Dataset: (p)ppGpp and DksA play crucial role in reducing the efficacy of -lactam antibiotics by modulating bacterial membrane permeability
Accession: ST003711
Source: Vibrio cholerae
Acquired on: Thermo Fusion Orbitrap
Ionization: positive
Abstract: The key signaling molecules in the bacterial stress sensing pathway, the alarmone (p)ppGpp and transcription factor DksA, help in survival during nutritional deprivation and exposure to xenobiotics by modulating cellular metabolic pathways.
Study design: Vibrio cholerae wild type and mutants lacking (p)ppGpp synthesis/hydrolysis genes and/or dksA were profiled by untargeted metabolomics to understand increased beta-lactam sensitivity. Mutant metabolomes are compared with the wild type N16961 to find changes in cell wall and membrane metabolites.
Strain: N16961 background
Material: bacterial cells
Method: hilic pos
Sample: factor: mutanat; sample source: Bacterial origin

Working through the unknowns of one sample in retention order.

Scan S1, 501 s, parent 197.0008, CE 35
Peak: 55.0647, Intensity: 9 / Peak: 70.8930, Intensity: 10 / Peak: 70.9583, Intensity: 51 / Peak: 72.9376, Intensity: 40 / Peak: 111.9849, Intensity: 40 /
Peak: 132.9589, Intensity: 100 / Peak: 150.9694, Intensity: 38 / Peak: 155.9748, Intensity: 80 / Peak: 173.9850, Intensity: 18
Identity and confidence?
Reads as inorganic or metal-containing ion. Confidence 0.80. The spectrum may be mixed.

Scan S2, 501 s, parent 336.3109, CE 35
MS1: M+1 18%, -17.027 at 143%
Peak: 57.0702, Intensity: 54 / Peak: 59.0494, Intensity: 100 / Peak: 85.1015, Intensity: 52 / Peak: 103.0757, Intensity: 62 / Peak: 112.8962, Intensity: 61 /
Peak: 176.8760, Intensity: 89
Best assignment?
Ion formula probably C18H42NO4+. Confidence 0.66.
Assigned peaks: 103.0757 C5H11O2+ | 85.1015 C6H13+ | 59.0494 C3H7O+ | 57.0702 C4H9+
Candidates for C18H38O4 [M+NH4]+, with the chance of each: 1-[2-[2-(2-methoxyethoxy)ethoxy]ethoxy]undecane, CCCCCCCCCCCOCCOCCOCCOC, p=53% | not listed, p=47%

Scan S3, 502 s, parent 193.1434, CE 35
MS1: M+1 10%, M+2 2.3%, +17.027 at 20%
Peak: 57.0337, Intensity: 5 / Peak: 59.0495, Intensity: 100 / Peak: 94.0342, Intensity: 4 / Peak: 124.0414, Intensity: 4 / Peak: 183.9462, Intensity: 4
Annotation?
Likely formula C9H20O4 ([M+H]+, ion C9H21O4+). Confidence 0.72.
Assigned peaks: 59.0495 C3H7O+ | 57.0337 C3H5O+
Candidates for C9H20O4 [M+H]+, with the chance of each: 2-[2-(2-hydroxypropoxy)propoxy]propan-1-ol, CC(O)COC(C)COC(C)CO, p=30% | 3-[3-(3-hydroxypropoxy)propoxy]propan-1-ol, OCCCOCCCOCCCO, p=10% | CC(CO)OCCCOCCCO (in silico), p=3% | not listed, p=57%

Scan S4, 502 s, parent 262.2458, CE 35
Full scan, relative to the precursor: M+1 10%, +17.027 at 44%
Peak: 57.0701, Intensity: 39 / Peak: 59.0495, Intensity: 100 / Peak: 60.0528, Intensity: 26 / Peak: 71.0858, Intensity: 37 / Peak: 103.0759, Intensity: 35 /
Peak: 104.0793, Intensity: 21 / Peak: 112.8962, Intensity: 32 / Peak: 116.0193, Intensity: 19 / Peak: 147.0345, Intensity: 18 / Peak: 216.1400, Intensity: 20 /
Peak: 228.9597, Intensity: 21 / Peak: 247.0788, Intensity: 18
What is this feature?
Likely formula C15H32O3 ([M+H]+, ion C15H33O3+). Class: Organooxygen compounds. The selected precursor is its M+1 isotope peak. Confidence 0.90.

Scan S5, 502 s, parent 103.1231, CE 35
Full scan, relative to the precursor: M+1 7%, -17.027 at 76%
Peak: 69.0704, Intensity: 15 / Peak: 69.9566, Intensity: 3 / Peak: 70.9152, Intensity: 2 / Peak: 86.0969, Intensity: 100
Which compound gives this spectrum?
Likely Cadaverine, NCCCCCN (C5H14N2, [M+H]+). Class: Organonitrogen compounds. Confidence 0.74.
Assigned peaks: 86.0969 C5H12N+ loss of NH3
Candidates for C5H14N2 [M+H]+, with the chance of each: Cadaverine, NCCCCCN, p=74% | not listed, p=26%

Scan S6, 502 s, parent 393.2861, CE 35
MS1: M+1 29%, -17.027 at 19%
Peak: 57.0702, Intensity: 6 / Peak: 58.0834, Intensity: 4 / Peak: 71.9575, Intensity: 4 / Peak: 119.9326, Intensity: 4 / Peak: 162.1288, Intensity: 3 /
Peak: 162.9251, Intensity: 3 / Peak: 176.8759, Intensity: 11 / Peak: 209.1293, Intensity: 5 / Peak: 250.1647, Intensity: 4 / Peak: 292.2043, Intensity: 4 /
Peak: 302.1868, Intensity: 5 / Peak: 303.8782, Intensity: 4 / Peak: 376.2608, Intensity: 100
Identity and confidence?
[M+NH4]+ of C21H33N3O3; a weak lead is CC(C)(C)C(=O)Nc1cc(NC(=O)C(C)(C)C)cc(NC(=O)C(C)(C)C)c1 or something close to it. Class: Benzene and substituted derivatives. Confidence 0.51.
Assigned peaks: 376.2608 C21H34N3O3+ loss of NH3 | 292.2043 C16H26N3O2+ | 209.1293 C11H17N2O2+ | 57.0702 C4H9+
Candidates for C21H33N3O3 [M+NH4]+, with the chance of each: CC(C)(C)C(=O)Nc1cc(NC(=O)C(C)(C)C)cc(NC(=O)C(C)(C)C)c1, p=42% | not listed, p=58%

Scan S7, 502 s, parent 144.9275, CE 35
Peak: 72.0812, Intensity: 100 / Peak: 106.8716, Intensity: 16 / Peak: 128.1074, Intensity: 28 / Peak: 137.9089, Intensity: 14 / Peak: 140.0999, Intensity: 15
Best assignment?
No formula scored well. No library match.

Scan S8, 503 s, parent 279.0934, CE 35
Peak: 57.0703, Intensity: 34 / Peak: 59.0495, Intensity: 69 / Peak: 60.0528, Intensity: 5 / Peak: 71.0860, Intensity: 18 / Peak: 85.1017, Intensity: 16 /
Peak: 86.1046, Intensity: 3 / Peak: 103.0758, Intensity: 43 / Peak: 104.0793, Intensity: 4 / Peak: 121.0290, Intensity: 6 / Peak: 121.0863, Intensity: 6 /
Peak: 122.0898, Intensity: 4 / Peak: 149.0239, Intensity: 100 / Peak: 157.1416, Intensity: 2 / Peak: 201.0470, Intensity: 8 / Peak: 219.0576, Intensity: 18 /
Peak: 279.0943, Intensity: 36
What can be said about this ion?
Ion formula probably C18H16OP+. The spectrum may be mixed.
